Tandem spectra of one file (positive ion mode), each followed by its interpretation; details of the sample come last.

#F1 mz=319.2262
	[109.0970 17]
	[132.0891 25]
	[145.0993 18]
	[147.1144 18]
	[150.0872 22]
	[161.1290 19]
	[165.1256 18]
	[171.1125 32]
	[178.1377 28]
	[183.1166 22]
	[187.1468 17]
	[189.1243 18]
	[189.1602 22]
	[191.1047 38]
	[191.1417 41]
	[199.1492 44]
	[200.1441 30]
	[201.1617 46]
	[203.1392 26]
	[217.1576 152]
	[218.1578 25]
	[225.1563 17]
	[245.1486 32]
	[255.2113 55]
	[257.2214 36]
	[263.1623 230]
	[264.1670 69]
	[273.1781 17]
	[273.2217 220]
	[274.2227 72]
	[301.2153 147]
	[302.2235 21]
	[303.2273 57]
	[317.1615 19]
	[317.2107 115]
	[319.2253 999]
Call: Mass differences fit H2O to 301.2153, CH2O2 to 273.2217, C4H8 to 263.1623, CH2O2 + H2O to 255.2113. C20H31O3+; most likely C20H30O3 as [M+H]+. No structure assigned. (p = 0.81). It comes off at 366 s.

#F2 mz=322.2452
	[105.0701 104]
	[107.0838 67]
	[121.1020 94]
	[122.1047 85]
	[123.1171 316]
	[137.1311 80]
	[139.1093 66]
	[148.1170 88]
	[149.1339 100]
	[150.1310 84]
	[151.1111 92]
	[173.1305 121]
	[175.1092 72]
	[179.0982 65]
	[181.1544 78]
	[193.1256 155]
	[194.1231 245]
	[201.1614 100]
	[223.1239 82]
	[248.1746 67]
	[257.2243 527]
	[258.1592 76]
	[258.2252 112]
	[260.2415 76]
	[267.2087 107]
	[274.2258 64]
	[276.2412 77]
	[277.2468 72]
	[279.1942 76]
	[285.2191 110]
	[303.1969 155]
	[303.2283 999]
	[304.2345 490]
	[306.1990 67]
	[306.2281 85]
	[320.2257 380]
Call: Best ion formula, uncertain: C20H33O3+. What was isolated is the M+1 isotope of that ion. (p = 0.82). It comes off at 336 s.

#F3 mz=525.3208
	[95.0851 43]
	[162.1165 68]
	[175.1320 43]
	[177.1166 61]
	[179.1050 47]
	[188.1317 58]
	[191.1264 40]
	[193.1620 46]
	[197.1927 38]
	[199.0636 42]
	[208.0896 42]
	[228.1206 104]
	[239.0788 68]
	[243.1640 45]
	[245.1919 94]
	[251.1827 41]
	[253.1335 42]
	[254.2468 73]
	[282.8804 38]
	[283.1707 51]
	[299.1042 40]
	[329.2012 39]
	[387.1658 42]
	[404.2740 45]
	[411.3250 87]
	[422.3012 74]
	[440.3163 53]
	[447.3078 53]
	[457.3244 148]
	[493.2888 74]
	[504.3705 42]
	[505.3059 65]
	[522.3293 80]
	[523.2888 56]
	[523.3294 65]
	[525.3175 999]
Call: Best ion formula, uncertain: C30H46NaO6+. This ion alone may not settle the call. It comes off at 330 s.

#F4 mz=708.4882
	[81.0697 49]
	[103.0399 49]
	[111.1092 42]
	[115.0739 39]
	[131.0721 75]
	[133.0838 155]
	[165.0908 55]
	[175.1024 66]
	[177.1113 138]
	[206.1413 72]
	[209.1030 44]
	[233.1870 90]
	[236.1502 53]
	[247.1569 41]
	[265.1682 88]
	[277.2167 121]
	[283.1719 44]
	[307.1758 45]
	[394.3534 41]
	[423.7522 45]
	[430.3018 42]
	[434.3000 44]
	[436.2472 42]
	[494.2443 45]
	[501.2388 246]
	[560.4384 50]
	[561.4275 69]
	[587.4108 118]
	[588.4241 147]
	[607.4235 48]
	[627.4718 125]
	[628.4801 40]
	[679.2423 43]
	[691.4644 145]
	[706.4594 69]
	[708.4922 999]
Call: Mass differences fit NH3 to 691.4644. Best ion formula, uncertain: C36H70NO12+. This spectrum alone may not be enough to confirm it. (p = 0.61). It comes off at 369 s.

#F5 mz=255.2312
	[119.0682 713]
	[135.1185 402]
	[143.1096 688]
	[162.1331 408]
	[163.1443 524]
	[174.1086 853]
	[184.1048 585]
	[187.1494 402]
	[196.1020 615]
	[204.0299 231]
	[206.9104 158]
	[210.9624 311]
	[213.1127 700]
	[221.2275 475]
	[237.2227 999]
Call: Mass differences fit H2O to 237.2227. C16H31O2+; most likely C16H30O2 as [M+H]+. No structure assigned. Some main peaks are unassigned, so the spectrum may be mixed. It comes off at 347 s.

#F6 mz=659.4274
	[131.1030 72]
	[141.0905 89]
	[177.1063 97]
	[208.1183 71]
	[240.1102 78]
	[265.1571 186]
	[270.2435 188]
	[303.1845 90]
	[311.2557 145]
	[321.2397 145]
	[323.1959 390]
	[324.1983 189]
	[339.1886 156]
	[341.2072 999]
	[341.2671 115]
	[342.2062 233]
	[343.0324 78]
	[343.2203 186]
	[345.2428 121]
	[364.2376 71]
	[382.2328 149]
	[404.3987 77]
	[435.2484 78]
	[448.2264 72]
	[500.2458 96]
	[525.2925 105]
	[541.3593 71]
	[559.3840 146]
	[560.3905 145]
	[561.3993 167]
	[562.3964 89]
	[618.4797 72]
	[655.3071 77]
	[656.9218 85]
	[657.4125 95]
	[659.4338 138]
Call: Best ion formula, uncertain: C40H60NaO6+. This ion alone may not settle the call. (p = 0.89). It comes off at 352 s.

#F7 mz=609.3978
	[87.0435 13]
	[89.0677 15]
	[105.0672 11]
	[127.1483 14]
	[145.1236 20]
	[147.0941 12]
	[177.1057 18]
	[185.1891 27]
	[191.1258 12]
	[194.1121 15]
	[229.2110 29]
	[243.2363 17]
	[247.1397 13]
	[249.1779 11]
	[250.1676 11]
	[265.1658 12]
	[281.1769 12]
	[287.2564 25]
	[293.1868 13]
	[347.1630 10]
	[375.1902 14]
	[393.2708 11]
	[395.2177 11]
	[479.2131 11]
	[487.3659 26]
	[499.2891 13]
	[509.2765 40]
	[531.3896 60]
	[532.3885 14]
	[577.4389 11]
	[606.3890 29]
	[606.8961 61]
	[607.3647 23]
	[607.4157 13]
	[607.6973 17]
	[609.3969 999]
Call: Low-mass fragments fit 127.1483 C9H19+, 87.0435 C4H7O2+. Formula: undetermined. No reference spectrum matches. It comes off at 407 s.

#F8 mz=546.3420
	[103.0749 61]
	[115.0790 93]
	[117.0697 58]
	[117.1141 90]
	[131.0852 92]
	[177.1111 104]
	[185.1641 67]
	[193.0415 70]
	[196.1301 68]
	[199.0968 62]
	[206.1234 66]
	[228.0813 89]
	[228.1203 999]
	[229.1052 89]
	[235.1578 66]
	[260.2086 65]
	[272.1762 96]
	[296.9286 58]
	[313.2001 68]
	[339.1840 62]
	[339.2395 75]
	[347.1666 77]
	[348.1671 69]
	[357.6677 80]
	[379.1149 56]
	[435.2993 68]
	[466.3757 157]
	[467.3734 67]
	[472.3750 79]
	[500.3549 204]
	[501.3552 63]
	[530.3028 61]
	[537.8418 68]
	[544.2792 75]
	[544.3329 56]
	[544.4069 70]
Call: Mass differences fit HPO3 to 466.3757. Low-mass fragments fit 117.1141 C4H13N4+. Formula: undetermined. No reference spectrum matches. It comes off at 347 s.

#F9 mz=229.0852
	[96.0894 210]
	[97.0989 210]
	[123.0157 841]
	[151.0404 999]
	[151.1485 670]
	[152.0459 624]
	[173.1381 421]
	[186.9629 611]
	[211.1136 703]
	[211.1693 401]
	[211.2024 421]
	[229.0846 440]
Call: Best ion formula, uncertain: C14H13O3+. It comes off at 329 s.

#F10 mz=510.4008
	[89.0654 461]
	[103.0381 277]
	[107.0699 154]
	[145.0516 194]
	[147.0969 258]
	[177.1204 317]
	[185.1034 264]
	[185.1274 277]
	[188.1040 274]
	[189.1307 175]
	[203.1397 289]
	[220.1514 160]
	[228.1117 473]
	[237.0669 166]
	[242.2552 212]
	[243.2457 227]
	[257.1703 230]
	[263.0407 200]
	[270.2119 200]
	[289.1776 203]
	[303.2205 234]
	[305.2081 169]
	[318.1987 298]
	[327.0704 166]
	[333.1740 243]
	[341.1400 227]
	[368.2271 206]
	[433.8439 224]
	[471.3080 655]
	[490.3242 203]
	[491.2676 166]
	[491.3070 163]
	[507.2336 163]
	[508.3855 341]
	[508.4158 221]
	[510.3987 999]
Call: Best ion formula, uncertain: C26H56NO8+. This ion alone may not settle the call. Some main peaks are unassigned, so the spectrum may be mixed. It comes off at 295 s.

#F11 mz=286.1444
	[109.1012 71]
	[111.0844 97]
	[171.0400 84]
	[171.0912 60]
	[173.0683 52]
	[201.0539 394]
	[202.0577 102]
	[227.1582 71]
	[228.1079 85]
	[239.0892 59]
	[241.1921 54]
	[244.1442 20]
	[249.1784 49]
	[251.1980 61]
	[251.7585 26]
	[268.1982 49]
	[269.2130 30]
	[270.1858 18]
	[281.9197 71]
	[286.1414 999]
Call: The ion is C17H20NO3+. A better scan would help confirm this. It comes off at 299 s.

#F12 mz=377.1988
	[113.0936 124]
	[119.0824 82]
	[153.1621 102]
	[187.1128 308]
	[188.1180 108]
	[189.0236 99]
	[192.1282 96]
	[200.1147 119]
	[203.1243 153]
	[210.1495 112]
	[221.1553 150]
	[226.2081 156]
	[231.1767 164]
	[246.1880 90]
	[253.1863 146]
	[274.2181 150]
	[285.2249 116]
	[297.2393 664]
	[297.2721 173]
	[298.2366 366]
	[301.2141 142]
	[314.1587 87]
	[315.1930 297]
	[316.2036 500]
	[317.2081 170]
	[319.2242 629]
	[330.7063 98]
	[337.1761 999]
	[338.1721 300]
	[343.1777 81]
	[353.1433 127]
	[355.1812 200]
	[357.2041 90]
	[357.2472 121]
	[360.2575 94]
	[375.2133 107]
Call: Mass differences fit SO3 to 297.2393. Best ion formula, uncertain: C16H34NaO6S+. A better scan would help confirm this. It comes off at 341 s.

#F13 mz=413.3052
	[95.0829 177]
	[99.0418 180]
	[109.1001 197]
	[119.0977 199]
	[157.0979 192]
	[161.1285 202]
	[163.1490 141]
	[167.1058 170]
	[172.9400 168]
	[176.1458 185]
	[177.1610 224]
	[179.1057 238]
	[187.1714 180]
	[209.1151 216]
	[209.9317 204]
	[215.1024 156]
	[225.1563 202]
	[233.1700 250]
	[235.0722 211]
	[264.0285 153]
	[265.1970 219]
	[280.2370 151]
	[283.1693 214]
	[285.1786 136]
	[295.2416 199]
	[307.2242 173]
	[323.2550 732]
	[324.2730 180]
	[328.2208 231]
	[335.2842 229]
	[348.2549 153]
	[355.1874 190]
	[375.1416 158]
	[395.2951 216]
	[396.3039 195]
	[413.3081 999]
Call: Mass differences fit H2O to 395.2951. Best ion formula, uncertain: C27H41O3+. It comes off at 323 s.

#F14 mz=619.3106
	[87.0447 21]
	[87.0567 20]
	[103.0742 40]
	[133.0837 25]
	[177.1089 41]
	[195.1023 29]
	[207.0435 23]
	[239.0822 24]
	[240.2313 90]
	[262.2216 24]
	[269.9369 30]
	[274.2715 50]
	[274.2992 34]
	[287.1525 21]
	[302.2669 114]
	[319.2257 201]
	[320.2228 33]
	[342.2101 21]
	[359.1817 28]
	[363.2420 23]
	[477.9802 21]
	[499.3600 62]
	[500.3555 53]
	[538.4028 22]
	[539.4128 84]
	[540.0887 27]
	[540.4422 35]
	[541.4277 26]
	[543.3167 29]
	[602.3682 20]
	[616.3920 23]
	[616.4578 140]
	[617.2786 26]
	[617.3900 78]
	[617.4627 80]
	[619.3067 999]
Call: Low-mass fragments fit 87.0567 C3H7N2O+, 87.0447 C4H7O2+. Formula: undetermined. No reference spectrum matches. It comes off at 357 s.

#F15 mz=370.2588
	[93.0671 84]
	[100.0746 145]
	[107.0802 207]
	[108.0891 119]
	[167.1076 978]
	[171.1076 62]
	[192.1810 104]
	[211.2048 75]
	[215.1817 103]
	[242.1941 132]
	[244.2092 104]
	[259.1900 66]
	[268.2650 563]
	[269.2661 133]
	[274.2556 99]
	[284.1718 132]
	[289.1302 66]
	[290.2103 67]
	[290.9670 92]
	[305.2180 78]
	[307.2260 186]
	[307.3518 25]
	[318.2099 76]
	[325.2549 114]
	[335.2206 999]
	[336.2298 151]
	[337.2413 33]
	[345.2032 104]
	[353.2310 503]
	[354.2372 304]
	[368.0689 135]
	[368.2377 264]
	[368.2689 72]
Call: Mass differences fit NH3 to 353.2310, H2O + NH3 to 335.2206. Best ion formula, uncertain: C20H36NO5+. (p = 0.86). It comes off at 318 s.

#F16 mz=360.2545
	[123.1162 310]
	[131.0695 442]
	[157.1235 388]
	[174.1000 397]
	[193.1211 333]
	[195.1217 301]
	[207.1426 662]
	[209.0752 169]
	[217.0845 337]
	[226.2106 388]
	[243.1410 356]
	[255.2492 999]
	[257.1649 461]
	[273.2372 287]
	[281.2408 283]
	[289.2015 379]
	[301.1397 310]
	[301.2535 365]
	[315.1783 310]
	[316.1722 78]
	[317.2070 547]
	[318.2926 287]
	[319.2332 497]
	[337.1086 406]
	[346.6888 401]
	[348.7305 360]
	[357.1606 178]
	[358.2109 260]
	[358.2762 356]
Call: The ion is C22H34NO3+. This ion alone may not settle the call. Some main peaks are unassigned, so the spectrum may be mixed. It comes off at 343 s.

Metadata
Organism: Homo sapiens
Mass spectrometer: maXis
Study design: Skin swab extracts from human subjects, including lesions, were analysed by LC-MS/MS for untargeted metabolomics. Swabs were arranged on two plates, with blanks, pooled QCs, saline and lotion controls.
Preparation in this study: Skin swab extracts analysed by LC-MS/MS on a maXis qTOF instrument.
Material: skin swab extract
Project: skin swabs
MassIVE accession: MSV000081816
